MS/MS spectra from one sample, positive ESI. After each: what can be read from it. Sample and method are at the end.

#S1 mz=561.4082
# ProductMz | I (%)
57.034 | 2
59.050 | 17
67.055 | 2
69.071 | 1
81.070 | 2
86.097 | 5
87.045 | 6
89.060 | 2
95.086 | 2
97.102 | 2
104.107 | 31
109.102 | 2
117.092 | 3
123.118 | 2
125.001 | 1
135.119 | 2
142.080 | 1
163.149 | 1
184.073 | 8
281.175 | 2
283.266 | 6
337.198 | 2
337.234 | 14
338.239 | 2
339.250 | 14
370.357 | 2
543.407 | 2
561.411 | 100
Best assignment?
Small ions: 117.092 C6H13O2+, 109.102 C8H13+, 104.107 C5H14NO+, 97.102 C7H13+, 95.086 C7H11+, 89.060 C4H9O2+, 87.045 C4H7O2+, 86.097 C5H12N+, 81.070 C6H9+, 59.050 C3H7O+, 57.034 C3H5O+. Possible markers: 104.107 (choline). Formula: undetermined. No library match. tR 5.6 min.

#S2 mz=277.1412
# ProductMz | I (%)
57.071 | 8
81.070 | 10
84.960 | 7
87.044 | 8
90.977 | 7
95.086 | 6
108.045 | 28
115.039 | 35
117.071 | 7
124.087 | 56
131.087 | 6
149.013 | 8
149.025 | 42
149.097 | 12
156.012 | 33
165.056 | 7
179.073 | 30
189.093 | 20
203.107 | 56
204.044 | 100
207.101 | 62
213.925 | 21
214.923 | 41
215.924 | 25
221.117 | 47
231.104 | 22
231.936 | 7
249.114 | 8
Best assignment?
Tentative composition C14H22NaO4+. This spectrum alone may not be enough to confirm it. Much of the strong signal is not assigned to this ion. tR 3.4 min.

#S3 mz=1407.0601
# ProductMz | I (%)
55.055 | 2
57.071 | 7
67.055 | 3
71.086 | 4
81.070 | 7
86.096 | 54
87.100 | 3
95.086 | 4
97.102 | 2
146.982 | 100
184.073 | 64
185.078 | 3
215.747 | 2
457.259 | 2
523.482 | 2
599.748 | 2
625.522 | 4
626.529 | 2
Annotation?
Small ions: 86.096 C5H12N+, 81.070 C6H9+, 57.071 C4H9+. Formula: undetermined. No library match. tR 6.1 min.

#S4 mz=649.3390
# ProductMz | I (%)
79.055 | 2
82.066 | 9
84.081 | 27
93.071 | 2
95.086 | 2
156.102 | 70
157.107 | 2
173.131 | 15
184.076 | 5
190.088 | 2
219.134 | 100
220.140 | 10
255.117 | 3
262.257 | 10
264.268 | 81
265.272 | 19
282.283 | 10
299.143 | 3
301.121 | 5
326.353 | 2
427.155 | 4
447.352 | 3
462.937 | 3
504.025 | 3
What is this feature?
Small ions: 84.081 C5H10N+, 82.066 C5H8N+. Possible markers: 84.081 (lysine or pipecolate immonium). Formula: undetermined. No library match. tR 3.7 min.

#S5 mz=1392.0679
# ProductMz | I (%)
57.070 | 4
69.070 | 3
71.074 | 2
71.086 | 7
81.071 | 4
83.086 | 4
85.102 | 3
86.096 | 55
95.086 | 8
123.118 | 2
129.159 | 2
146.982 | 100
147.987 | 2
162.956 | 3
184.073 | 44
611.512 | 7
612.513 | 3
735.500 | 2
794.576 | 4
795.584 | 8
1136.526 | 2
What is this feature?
Small ions: 95.086 C7H11+, 86.096 C5H12N+, 71.086 C5H11+. Formula: undetermined. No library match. tR 6.0 min.

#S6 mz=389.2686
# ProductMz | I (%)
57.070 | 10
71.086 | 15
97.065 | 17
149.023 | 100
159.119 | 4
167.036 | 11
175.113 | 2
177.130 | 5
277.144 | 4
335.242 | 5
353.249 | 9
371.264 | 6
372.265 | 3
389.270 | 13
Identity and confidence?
Likely formula C24H36O4 ([M+H]+, ion C24H37O4+). Estimated probability 0.78. tR 4.5 min.
Fragment ions: 57.070: C4H9+ | 71.086: C5H11+ | 97.065: C6H9O+ | 149.023: C8H5O3+ | 277.144: C16H21O4+ loss of C8H16 | 353.249: C24H33O2+ loss of 2 H2O | 389.270: precursor

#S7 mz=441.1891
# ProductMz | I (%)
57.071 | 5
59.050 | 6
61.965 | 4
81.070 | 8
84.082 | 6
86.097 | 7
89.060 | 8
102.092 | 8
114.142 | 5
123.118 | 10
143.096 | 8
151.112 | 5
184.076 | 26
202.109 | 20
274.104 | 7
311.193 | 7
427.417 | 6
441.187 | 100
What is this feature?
Small ions: 151.112 C10H15O+, 123.118 C9H15+, 102.092 C5H12NO+, 89.060 C4H9O2+, 86.097 C5H12N+, 84.082 C5H10N+, 81.070 C6H9+, 59.050 C3H7O+, 57.071 C4H9+. Possible markers: 89.060 (polyethylene glycol unit), 84.082 (lysine or pipecolate immonium). Formula: undetermined. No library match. tR 3.9 min.

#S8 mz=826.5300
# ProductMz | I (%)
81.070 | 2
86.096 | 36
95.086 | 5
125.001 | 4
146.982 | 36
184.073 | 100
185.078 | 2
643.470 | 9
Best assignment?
Tentative composition C46H78NNaO8P+. Class: Glycerophospholipids. Estimated probability 0.84. tR 6.4 min.
Fragment ions: 86.096: C5H12N+ | 95.086: C7H11+ | 146.982: C2H5NaO4P+

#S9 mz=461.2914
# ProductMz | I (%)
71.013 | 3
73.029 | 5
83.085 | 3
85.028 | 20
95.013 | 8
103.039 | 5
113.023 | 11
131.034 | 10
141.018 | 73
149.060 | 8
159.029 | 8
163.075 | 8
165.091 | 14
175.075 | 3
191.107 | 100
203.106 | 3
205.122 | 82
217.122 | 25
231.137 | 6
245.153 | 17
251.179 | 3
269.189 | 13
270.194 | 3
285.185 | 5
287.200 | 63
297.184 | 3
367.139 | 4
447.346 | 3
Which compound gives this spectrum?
Likely formula C27H40O6 ([M+H]+, ion C27H41O6+). This scan alone may not settle the call. Estimated probability 0.74. tR 4.5 min.
Fragment ions: 73.029: C3H5O2+ | 85.028: C4H5O2+ | 95.013: C5H3O2+ | 103.039: C4H7O3+ | 113.023: C5H5O3+ | 131.034: C5H7O4+ | 141.018: C6H5O4+ | 149.060: C9H9O2+ | 159.029: C6H7O5+ | 163.075: C10H11O2+ | 165.091: C10H13O2+ | 191.107: C12H15O2+ | 205.122: C13H17O2+ | 217.122: C14H17O2+ | 231.137: C15H19O2+ | 245.153: C16H21O2+ | 269.189: C19H25O+ loss of C8H16O5 | 285.185: C19H25O2+ loss of C8H16O4 | 287.200: C19H27O2+ loss of C8H14O4

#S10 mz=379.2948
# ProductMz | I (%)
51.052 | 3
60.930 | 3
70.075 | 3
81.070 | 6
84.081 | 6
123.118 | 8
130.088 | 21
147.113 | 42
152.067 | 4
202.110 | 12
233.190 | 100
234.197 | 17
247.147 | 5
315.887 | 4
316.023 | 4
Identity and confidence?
Small ions: 84.081 C5H10N+, 81.070 C6H9+. Formula candidates: C22H39N2O3+ (score 0.48, explains 58%). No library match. tR 3.0 min.

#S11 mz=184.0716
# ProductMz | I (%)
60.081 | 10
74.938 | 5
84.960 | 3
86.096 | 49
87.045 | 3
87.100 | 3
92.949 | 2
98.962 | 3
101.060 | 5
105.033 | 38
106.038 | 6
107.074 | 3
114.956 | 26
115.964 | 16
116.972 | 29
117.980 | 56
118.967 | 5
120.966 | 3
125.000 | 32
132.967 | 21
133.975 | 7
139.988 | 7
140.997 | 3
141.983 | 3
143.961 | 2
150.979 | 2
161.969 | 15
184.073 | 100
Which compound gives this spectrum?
Ion formula C5H15NO4P+; adduct and structure open. tR 5.1 min.

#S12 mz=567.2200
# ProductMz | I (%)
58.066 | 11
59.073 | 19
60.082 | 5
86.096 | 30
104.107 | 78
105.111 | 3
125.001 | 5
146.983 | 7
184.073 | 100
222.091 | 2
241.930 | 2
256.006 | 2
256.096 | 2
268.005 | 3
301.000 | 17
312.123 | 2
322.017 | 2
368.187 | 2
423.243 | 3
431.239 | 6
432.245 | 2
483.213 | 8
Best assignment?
Small ions: 104.107 C5H14NO+, 86.096 C5H12N+, 60.082 C3H10N+, 58.066 C3H8N+. Possible markers: 104.107 (choline). Formula: undetermined. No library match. tR 4.8 min.

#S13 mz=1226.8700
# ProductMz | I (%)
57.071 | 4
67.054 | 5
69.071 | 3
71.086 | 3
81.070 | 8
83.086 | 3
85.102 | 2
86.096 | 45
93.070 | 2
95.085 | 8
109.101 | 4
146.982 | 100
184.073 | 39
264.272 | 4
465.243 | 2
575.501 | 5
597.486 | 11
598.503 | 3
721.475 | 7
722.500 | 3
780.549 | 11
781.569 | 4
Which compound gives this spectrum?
Small ions: 95.085 C7H11+, 86.096 C5H12N+, 81.070 C6H9+. Formula: undetermined. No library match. tR 5.6 min.

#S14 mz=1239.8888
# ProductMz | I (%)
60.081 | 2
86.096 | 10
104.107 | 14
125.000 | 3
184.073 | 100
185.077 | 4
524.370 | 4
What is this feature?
Small ions: 104.107 C5H14NO+, 86.096 C5H12N+. Formula: undetermined. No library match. tR 5.3 min.

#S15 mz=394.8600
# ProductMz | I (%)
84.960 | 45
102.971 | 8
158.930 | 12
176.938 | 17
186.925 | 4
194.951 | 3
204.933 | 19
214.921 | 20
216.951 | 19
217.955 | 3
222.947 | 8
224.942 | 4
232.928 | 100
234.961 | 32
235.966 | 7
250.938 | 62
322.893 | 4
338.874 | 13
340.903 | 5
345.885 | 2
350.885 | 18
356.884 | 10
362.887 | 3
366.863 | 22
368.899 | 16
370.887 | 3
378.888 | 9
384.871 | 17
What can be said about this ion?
Reads as inorganic or metal-containing ion. Estimated probability 0.80. tR 0.2 min.

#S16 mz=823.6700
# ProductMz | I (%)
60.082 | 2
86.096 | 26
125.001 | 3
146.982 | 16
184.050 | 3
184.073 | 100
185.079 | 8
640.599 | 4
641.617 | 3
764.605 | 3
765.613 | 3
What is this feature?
Tentative composition C46H93N2NaO6P+. Estimated probability 0.58. tR 6.1 min.
Fragment ions: 86.096: C5H12N+ | 146.982: C2H5NaO4P+

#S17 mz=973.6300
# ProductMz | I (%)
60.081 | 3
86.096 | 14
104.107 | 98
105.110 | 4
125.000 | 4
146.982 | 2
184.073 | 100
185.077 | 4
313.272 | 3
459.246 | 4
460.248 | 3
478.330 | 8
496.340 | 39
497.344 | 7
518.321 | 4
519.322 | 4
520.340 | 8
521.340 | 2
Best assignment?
Small ions: 104.107 C5H14NO+, 86.096 C5H12N+. Possible markers: 104.107 (choline). Formula: undetermined. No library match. tR 5.1 min.

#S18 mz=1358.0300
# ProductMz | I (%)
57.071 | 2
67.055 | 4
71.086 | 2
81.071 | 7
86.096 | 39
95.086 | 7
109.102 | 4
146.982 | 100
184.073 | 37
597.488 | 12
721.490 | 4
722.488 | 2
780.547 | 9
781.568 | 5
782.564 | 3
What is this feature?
Small ions: 95.086 C7H11+, 86.096 C5H12N+, 81.071 C6H9+. Formula: undetermined. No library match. tR 6.1 min.

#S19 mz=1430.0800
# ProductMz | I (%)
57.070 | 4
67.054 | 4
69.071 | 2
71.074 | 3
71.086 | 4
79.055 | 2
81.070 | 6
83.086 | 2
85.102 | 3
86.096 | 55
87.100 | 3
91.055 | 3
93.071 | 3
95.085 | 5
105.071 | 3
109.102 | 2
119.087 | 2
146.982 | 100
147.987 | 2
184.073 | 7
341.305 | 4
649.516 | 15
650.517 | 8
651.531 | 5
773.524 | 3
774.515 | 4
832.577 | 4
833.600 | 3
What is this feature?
Small ions: 95.085 C7H11+, 86.096 C5H12N+, 81.070 C6H9+. Formula: undetermined. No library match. tR 6.0 min.

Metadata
Organism or sample type: Homo sapiens
Acquired on: Q Exactive
Preparation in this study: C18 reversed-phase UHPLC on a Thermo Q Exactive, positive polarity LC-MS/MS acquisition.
Material: blood plasma
Method: C18 RP-UHPLC, positive mode, Q Exactive
Data set: ONR HumanStudy
Keywords: Sleep
Repository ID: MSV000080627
